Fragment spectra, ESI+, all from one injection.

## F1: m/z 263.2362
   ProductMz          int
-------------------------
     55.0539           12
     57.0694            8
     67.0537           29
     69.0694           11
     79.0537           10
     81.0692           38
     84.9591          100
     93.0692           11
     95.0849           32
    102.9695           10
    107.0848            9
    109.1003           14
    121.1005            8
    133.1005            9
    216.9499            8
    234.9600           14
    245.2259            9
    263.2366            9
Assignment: Composition C18H31O+; not identified further. Confidence 1.00. It comes off at 17.7 min.
Peak formulas, by exact mass: 263.2366 C18H31O+ (precursor); 133.1005 C10H13+; 121.1005 C9H13+; 109.1003 C8H13+; 107.0848 C8H11+; 95.0849 C7H11+; 93.0692 C7H9+; 81.0692 C6H9+; 79.0537 C6H7+; 69.0694 C5H9+; 67.0537 C5H7+; 57.0694 C4H9+; 55.0539 C4H7+

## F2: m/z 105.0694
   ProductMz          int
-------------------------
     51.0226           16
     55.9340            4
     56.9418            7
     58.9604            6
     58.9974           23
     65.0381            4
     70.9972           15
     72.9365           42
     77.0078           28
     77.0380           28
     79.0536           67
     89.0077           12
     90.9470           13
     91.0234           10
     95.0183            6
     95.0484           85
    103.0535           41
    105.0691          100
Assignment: Tentative composition C8H9+. It comes off at 17.7 min.

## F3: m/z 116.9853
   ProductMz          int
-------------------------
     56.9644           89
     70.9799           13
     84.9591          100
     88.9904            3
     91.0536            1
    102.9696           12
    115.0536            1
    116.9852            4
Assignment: Reads as inorganic or metal-containing ion. Confidence 0.80. It comes off at 17.7 min.

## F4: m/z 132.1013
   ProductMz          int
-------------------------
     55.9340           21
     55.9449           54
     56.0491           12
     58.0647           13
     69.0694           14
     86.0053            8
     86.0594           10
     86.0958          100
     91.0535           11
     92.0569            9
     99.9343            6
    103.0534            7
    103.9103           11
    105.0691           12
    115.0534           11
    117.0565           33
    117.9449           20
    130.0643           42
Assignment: Ion C6H14NO2+, likely [M+H]+ of C6H13NO2; structure open. Much of the strong signal is not assigned to this ion. It comes off at 17.7 min.

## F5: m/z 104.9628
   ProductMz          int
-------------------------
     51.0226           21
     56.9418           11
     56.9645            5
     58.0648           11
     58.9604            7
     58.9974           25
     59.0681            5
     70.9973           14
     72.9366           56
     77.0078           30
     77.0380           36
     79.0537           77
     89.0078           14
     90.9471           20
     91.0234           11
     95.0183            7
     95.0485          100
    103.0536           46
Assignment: Neutral losses: CH4O to 72.9366. It comes off at 17.7 min.

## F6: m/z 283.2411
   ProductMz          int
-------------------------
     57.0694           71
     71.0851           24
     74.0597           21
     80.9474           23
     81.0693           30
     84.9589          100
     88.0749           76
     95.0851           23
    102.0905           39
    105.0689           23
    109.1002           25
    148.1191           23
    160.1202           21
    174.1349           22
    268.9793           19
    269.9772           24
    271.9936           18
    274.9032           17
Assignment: Tentative composition C21H31+. A better scan would help confirm this. Much of the strong signal is not assigned to this ion. It comes off at 17.7 min.

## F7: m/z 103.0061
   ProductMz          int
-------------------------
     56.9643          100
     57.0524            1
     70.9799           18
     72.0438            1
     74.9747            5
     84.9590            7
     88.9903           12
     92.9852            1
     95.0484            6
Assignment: Reads as inorganic or metal-containing ion. Confidence 0.80. It comes off at 17.7 min.

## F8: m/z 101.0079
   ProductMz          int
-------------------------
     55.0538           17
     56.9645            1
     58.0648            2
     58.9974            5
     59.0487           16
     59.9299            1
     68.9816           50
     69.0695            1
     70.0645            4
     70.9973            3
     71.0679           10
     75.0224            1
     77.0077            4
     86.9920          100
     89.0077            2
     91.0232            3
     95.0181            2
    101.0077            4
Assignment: Probably not a sample metabolite as such: magnesium adduct ion, MgC2H5O3+. Confidence 0.97. It comes off at 17.7 min.

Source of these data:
Organism or sample type: Homo sapiens
Mass spectrometer: Orbitrap Fusion Lumos
Material: plasma (NIST SRM 1950)
Method: C18 HSS T3, positive mode
Extract: cold ethanol protein precipitation
Project: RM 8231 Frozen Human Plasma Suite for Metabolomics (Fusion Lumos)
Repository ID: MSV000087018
